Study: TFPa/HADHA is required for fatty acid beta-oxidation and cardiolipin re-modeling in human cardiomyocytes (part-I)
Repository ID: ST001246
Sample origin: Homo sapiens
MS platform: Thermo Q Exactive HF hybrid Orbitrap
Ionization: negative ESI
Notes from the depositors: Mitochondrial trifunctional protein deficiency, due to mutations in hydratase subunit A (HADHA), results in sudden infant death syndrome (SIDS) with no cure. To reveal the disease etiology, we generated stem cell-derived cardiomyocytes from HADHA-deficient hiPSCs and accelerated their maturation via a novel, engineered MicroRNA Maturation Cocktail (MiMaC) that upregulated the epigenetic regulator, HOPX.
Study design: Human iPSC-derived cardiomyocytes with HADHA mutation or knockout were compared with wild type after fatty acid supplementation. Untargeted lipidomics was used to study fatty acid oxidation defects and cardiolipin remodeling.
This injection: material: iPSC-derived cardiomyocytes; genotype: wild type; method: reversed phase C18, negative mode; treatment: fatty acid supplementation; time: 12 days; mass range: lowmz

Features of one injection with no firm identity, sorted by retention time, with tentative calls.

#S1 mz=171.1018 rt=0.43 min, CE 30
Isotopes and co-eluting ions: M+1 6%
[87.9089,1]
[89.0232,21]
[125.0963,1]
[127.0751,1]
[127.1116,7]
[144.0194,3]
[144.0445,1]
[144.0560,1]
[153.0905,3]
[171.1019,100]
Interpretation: Neutral losses: H2O to 153.0905, CO2 to 127.1116. Tentative composition C9H15O3-.

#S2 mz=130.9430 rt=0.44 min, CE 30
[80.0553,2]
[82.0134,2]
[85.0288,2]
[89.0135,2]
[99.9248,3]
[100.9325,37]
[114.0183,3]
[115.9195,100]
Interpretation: Reads as inorganic or metal-containing ion. Estimated probability 0.80.

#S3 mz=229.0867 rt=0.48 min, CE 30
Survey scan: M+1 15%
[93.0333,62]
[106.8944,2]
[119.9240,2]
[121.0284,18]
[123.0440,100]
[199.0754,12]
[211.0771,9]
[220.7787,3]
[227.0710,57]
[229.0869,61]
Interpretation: Neutral losses: CH2O to 199.0754. Ion C14H13O3-, likely [M-H]- of C14H14O3; structure open.

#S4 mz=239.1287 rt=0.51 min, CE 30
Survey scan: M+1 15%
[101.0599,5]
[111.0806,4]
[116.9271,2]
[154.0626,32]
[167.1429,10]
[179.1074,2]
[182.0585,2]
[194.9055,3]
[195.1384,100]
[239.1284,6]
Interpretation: Neutral losses: CO2 to 195.1384.

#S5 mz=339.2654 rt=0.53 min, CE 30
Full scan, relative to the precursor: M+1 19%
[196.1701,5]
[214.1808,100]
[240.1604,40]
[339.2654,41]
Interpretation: Likely CUDA (internal standard), O=C(O)CCCCCCCCCCCNC(=O)NC1CCCCC1 or a close isomer (C19H36N2O3, [M-H]-). Estimated probability 0.75.
Chance of each structure for C19H36N2O3 [M-H]-: CUDA (internal standard), O=C(O)CCCCCCCCCCCNC(=O)NC1CCCCC1 75%; something else 25%

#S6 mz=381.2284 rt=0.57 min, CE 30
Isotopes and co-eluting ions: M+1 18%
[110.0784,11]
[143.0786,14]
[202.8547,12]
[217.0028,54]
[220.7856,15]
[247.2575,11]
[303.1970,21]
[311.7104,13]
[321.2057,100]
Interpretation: Neutral losses: C2H4O2 to 321.2057. Tentative composition C21H33O6-. A better scan would help confirm this. Some main peaks are unassigned, so the spectrum may be mixed.

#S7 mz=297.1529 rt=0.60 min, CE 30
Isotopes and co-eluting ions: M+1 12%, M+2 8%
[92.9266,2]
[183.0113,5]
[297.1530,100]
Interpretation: Ion C16H25O3S-, likely [M-H]- of C16H26O3S; structure open. Class: Benzene and substituted derivatives. A better scan would help confirm this. Estimated probability 0.93.
Chance of each structure for C16H26O3S [M-H]-: 4-decan-2-ylbenzenesulfonic acid, CCCCCCCCC(C)c1ccc(S(=O)(=O)O)cc1 16%; 4-decan-3-ylbenzenesulfonic acid, CCCCCCCC(CC)c1ccc(S(=O)(=O)O)cc1 6%; C10-LAS, CCCCCCC(CCC)c1ccc(S(=O)(=O)O)cc1 4%; 4-decan-5-ylbenzenesulfonic acid, CCCCCC(CCCC)c1ccc(S(=O)(=O)O)cc1 3%; something else 71%

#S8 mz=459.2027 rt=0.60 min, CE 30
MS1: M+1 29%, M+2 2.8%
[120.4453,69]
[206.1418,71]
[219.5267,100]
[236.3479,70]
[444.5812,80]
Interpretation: Tentative composition C25H31O8-. A better scan would help confirm this. Some main peaks are unassigned, so the spectrum may be mixed.
